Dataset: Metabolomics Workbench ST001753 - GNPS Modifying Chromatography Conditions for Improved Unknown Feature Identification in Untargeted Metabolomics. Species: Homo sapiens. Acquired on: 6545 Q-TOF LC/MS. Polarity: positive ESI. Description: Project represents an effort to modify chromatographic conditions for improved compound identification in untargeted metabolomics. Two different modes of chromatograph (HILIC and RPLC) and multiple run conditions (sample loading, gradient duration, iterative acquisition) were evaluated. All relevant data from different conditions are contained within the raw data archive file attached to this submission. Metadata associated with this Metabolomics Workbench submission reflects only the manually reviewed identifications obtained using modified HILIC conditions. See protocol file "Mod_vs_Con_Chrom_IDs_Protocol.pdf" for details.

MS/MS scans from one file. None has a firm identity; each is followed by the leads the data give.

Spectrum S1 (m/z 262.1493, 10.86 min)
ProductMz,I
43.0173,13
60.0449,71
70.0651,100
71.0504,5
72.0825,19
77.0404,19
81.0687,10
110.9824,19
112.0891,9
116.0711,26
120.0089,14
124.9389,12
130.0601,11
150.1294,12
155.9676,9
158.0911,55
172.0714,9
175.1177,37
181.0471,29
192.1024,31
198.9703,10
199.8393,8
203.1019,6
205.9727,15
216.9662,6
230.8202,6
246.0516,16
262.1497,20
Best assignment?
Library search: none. No formula scored well. Low-mass fragments fit 172.0714 C6H10N3O3+, 116.0711 C5H10NO2+, 60.0449 C2H6NO+, 43.0173 C2H3O+.

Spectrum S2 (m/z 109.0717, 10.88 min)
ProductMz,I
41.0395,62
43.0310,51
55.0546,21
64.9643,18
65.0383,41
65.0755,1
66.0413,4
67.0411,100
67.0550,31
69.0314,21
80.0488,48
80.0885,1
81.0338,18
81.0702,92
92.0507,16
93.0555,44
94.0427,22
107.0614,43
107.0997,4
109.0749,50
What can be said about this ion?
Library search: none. No formula scored well.

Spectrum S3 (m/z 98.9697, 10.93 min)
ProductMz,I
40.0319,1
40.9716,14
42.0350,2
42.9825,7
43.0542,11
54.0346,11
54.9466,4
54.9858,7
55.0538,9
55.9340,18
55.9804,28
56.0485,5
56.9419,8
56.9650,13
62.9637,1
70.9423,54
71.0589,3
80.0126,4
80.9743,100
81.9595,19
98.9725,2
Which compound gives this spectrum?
Reads as inorganic or metal-containing ion.

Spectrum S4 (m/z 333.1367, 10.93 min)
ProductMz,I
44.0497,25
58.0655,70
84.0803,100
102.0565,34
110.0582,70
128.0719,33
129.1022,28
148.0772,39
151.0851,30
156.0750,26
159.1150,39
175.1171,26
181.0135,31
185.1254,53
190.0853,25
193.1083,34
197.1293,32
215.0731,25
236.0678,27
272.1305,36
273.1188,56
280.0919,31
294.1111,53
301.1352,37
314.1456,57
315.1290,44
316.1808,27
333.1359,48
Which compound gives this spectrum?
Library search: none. No formula scored well. Low-mass fragments fit 129.1022 C6H13N2O+, 84.0803 C5H10N+, 58.0655 C3H8N+, 44.0497 C2H6N+.

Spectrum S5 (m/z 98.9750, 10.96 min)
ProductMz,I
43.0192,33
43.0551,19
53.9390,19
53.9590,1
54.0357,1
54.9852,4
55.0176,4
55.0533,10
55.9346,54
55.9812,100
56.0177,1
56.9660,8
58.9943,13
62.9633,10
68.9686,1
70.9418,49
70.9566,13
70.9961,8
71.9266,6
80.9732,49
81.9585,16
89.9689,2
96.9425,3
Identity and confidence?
Reads as inorganic or metal-containing ion.

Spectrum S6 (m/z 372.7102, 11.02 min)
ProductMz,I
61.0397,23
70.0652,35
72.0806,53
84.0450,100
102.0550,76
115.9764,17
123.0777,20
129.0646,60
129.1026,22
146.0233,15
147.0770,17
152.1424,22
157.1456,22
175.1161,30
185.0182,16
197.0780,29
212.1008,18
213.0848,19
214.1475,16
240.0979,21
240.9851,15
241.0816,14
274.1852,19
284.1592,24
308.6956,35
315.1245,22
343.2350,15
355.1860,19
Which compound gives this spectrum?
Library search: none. No formula scored well. Mass differences fit CH2O2 + H2O to 308.6956. Low-mass fragments fit 152.1424 C10H18N+, 129.1026 C6H13N2O+, 102.0550 C4H8NO2+, 84.0450 C4H6NO+, 72.0806 C4H10N+, 70.0652 C4H8N+.

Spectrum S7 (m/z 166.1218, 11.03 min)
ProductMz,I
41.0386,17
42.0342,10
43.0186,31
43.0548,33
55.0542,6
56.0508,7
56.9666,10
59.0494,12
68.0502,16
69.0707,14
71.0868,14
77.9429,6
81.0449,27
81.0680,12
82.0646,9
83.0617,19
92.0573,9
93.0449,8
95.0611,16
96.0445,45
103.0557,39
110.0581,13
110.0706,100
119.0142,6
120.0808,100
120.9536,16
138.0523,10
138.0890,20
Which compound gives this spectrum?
Best ion formula, uncertain: C10H16NO+.

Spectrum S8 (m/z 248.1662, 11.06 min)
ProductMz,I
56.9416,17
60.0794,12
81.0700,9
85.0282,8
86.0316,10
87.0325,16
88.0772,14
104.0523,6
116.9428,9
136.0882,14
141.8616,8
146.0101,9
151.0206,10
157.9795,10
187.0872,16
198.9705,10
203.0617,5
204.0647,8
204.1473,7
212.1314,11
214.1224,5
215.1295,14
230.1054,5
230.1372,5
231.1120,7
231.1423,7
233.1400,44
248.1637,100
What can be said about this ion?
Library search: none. No formula scored well. Low-mass fragments fit 85.0282 C4H5O2+, 81.0700 C6H9+.

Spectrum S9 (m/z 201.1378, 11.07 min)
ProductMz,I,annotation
43.0188,14,
44.0591,6,
55.0545,6,C4H7+
57.0711,9,
67.0540,4,
67.9351,9,
68.9828,26,
69.0704,17,C5H9+
70.0660,21,C4H8N+
71.0687,8,
81.0677,4,
95.0153,7,
100.0761,10,
114.9570,5,
121.0514,6,
122.9721,5,
130.0662,16,
160.0751,6,
164.9671,3,
164.9982,6,
165.0311,6,
168.8675,9,
169.0773,12,
171.0904,9,
173.0667,4,
183.0064,4,
186.1149,100,C12H14N2+•
201.1373,5,C13H17N2+ precursor
What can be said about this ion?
Likely formula C13H16N2 ([M+H]+, ion C13H17N2+).

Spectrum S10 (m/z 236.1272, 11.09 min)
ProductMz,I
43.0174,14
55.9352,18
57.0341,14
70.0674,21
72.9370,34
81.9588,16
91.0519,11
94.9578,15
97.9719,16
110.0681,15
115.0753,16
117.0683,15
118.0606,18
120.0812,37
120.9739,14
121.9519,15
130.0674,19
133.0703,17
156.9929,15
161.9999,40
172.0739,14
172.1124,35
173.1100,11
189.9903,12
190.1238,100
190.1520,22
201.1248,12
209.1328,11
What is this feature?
Best ion formula, uncertain: C13H18NO3+. Much of the strong signal is not assigned to this ion.

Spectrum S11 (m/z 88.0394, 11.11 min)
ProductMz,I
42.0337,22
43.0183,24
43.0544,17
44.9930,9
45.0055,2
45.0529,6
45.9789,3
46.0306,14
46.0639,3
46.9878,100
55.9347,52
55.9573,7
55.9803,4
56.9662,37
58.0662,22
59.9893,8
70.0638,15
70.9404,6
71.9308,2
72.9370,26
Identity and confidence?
Best ion formula, uncertain: C3H6NO2+. This spectrum alone may not be enough to confirm it. Much of the strong signal is not assigned to this ion.

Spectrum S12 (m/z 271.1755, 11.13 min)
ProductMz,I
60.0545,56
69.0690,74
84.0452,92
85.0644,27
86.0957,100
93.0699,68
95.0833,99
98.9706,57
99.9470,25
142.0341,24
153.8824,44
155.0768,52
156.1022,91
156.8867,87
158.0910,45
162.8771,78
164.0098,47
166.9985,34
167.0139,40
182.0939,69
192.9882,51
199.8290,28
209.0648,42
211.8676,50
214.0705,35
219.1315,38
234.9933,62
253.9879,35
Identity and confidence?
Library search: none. No formula scored well. Low-mass fragments fit 156.1022 C8H14NO2+, 86.0957 C5H12N+, 69.0690 C5H9+.

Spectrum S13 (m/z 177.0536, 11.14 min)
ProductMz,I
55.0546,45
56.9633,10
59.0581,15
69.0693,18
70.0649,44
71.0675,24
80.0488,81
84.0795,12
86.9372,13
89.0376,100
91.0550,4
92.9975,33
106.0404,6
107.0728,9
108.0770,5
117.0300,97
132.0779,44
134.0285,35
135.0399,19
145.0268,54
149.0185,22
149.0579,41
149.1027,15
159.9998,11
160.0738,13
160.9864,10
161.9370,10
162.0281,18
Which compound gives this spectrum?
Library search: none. No formula scored well. Mass differences fit CO to 149.0579, CH4O to 145.0268. Low-mass fragments fit 70.0649 C4H8N+, 69.0693 C5H9+, 55.0546 C4H7+.

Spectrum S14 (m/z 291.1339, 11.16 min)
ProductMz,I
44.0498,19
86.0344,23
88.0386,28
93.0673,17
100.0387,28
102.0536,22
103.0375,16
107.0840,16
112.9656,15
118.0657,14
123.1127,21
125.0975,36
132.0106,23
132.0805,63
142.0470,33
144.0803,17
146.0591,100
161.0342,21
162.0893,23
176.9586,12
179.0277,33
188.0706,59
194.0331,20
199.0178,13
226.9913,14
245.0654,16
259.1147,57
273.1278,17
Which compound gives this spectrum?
Likely formula C15H18N2O4 ([M+H]+, ion C15H19N2O4+).

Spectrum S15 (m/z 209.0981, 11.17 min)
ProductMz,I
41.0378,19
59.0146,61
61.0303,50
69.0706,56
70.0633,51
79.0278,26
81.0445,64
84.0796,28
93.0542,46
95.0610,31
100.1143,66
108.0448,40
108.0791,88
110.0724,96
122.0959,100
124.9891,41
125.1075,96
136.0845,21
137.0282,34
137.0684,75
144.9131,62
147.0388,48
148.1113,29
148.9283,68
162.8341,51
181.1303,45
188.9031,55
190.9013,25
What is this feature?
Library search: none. No formula scored well. Low-mass fragments fit 148.1113 C10H14N+, 69.0706 C5H9+, 41.0378 C3H5+.

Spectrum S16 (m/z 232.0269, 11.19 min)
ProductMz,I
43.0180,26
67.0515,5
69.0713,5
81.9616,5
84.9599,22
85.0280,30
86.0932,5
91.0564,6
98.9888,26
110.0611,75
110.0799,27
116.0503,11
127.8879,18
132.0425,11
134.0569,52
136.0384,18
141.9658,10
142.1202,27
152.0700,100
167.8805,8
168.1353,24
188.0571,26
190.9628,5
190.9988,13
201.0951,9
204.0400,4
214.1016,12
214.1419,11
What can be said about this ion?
Tentatively Paracetamol sulfate, CC(=O)Nc1ccc(OS(=O)(=O)O)cc1 (C8H9NO5S, [M+H]+).

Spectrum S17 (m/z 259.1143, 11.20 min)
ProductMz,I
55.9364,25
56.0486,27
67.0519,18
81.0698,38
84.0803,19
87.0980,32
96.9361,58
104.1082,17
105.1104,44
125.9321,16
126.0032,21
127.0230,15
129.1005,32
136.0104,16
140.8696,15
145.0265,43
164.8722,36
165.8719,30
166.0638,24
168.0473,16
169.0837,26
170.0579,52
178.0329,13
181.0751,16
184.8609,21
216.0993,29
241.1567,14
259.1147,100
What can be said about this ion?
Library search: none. No formula scored well. Low-mass fragments fit 84.0803 C5H10N+, 81.0698 C6H9+, 56.0486 C3H6N+.

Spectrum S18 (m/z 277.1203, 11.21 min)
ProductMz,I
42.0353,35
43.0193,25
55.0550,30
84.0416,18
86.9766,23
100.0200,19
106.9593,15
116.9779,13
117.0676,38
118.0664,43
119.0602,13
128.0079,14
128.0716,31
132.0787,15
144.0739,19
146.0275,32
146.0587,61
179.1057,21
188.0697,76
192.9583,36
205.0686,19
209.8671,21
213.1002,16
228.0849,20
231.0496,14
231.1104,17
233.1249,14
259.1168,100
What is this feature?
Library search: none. No formula scored well. Low-mass fragments fit 119.0602 C7H7N2+.

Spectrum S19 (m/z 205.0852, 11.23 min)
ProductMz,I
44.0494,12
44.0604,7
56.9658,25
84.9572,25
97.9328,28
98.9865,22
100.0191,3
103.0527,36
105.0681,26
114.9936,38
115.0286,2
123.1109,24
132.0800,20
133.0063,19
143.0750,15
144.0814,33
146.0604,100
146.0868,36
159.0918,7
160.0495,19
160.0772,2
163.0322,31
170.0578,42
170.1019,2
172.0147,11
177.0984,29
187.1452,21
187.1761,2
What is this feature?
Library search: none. No formula scored well. Low-mass fragments fit 159.0918 C10H11N2+, 144.0814 C10H10N+, 132.0800 C9H10N+, 44.0494 C2H6N+.
